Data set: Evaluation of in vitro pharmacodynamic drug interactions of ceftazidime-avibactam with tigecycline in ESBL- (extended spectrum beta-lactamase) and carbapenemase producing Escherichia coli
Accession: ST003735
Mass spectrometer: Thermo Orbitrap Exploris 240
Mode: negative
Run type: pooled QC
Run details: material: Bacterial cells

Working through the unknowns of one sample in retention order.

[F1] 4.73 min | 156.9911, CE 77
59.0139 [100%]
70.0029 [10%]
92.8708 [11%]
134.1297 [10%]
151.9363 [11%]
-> Mass differences fit H3PO4 to 59.0139.

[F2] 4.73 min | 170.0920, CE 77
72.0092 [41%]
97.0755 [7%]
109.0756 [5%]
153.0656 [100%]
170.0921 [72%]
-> Mass differences fit NH3 to 153.0656.

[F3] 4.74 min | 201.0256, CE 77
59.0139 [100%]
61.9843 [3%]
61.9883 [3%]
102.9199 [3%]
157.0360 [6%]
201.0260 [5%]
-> Candidate ion formulas, none certain: C5H13O4S2-, score 0.11.

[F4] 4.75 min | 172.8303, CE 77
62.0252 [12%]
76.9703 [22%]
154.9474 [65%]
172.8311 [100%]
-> Reads as inorganic or metal-containing ion. This scan alone may not settle the call. Estimated probability 0.78.

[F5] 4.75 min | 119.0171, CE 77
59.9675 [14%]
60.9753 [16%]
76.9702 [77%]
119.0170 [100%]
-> Assigned ions: 76.9702 CHO2S-, 60.9753 CHOS-. Ion formula probably C4H7O2S-. Likely class: Sulfonyls. Estimated probability 0.51.

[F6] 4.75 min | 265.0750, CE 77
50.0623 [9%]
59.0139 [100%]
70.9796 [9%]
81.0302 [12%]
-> C10H17O6S-; most likely C10H18O6S as [M-H]-. No structure assigned. This scan alone may not settle the call. Estimated probability 0.72.

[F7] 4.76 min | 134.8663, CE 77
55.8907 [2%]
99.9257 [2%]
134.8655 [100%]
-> Reads as inorganic or metal-containing ion. This scan alone may not settle the call. Estimated probability 0.78.

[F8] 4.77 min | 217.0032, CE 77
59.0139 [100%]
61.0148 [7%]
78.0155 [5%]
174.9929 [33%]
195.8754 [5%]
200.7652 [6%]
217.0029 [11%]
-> Candidate ion formulas, none certain: C4H11O6P2-, score 0.23. Mass differences fit C2H2O to 174.9929.

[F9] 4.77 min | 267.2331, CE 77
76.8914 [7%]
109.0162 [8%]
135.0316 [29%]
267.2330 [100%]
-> Ion formula probably C17H31O2-.

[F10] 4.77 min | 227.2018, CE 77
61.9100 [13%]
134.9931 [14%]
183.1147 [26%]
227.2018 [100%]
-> Ion formula C14H27O2-; adduct and structure open.

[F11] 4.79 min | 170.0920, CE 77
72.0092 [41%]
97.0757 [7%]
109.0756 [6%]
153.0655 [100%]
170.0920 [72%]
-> Mass differences fit NH3 to 153.0655.

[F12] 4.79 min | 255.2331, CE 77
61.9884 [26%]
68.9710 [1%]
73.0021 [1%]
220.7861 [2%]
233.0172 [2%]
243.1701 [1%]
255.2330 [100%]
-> Ion formula probably C16H31O2-.

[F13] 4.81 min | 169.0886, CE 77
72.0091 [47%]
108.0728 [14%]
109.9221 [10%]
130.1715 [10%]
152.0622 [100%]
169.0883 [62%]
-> Mass differences fit NH3 to 152.0622.

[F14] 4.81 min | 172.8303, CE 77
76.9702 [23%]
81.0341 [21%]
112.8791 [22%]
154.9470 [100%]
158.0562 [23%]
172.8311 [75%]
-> Reads as inorganic or metal-containing ion. Estimated probability 0.65. The spectrum may be mixed.

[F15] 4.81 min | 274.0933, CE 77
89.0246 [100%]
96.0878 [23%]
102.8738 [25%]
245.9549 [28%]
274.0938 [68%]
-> C11H16NO7-; most likely C11H17NO7 as [M-H]-. No structure assigned. Estimated probability 0.88.
Possible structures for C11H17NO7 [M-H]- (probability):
- CC(O)=NC1C2OCC(O2)C(O)C1OC(C)C(=O)O (0.48)
- CC(=O)NC1C2COC(O2)C(O)C1OC(C)C(=O)O (0.05)
- O=C(O)CCOC(=O)C1CC(OCCC(=O)O)CN1 (0.03)
- not listed (0.44)

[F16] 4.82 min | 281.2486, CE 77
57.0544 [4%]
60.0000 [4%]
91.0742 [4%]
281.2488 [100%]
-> Ion formula probably C18H33O2-.
